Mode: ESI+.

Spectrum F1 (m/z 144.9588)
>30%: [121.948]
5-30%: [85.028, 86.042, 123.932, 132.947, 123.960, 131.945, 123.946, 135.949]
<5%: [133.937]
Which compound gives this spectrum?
Reads as inorganic or metal-containing ion. Estimated probability 0.80. Elutes at 455 s.

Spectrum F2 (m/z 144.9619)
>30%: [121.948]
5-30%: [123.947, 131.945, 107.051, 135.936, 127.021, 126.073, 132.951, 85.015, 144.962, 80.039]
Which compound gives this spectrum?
Reads as inorganic or metal-containing ion. Estimated probability 0.80. Elutes at 466 s.

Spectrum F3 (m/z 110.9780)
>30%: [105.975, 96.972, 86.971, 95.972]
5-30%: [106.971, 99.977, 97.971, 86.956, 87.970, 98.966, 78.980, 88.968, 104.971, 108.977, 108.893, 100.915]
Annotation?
Reads as inorganic or metal-containing ion. Estimated probability 0.80. Elutes at 278 s.

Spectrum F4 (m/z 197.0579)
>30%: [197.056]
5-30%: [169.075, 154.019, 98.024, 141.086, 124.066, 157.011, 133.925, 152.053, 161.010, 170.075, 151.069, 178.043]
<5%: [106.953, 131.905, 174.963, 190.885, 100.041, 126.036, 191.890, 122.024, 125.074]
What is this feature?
Fragments with one fitting formula: 100.041 C4H6NO2+, 98.024 C4H4NO2+. No formula scored well. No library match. Elutes at 292 s.

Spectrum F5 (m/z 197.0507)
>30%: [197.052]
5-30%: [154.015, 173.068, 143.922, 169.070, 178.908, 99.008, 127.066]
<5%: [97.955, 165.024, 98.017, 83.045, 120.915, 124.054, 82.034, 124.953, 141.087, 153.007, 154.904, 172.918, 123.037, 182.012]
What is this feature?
Mass differences fit CH4O to 165.024. No formula scored well. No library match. Elutes at 262 s.

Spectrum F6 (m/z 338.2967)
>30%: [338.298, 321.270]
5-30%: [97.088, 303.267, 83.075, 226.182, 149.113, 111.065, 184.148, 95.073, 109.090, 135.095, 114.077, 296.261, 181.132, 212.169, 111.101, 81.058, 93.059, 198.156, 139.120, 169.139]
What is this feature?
Mass differences fit NH3 to 321.270. Fragments with one fitting formula: 111.065 C4H7N4+. No formula scored well. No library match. Elutes at 473 s.

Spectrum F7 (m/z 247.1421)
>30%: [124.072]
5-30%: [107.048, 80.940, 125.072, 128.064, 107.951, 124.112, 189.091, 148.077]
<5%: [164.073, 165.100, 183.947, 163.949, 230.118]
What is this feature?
Ion formula probably C12H20N2NaO2+. Another ion of the same compound would help confirm this. Estimated probability 0.78. Elutes at 501 s.
Peak assignments: 124.072 C5H11NNaO+ (loss of C7H9NO); 124.112 C8H14N+ (loss of C4H6NNaO2); 125.072 C6H9N2O+ (loss of C6H11NaO); 148.077 C9H10NO+ (loss of C3H10NNaO); 165.100 C7H14N2NaO+ (loss of C5H6O)

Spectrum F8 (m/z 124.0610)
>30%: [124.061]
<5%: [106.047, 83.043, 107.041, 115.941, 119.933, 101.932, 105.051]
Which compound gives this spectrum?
Ion formula probably C3H10NO4+. A better scan would help confirm this. Elutes at 409 s.

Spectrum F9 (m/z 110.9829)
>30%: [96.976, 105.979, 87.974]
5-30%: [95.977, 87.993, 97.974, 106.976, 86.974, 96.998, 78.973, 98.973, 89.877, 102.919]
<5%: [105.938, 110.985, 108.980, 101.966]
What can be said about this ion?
Reads as inorganic or metal-containing ion. Estimated probability 0.80. Elutes at 307 s.

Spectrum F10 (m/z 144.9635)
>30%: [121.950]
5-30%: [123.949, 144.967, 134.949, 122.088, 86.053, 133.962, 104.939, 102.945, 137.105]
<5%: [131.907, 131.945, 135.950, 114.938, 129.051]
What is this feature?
Reads as inorganic or metal-containing ion. Estimated probability 0.80. Elutes at 477 s.

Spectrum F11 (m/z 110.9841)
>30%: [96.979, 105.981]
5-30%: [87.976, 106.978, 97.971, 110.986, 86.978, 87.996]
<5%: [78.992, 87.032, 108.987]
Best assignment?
Reads as inorganic or metal-containing ion. Estimated probability 0.80. Elutes at 324 s.

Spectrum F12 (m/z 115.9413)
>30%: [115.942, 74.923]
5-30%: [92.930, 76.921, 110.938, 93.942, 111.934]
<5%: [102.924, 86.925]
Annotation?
Reads as inorganic or metal-containing ion. Estimated probability 0.80. Elutes at 424 s.

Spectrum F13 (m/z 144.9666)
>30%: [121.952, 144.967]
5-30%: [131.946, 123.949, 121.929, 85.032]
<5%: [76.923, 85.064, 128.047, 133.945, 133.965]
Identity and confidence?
Reads as inorganic or metal-containing ion. Estimated probability 0.80. Elutes at 497 s.

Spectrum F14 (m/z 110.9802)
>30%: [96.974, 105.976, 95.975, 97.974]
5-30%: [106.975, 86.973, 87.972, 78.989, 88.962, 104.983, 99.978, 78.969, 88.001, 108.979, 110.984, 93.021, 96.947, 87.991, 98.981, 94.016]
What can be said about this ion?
Reads as inorganic or metal-containing ion. Estimated probability 0.80. Elutes at 290 s.

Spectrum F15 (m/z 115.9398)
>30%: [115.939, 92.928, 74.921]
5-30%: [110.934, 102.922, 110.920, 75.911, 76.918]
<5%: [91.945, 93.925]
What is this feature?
Reads as inorganic or metal-containing ion. Estimated probability 0.80. Elutes at 408 s.

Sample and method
Organism listed for the study: Escherichia coli
Acquired on: maXis 4G
Preparation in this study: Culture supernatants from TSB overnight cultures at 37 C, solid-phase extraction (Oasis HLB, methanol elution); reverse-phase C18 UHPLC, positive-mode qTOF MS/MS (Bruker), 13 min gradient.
Medium: tryptic soy broth
Material: culture supernatant
Extract: solid-phase extraction, methanol eluate
Title: AMG Bloom Attack
Tags: bacteria, cultures, bloom
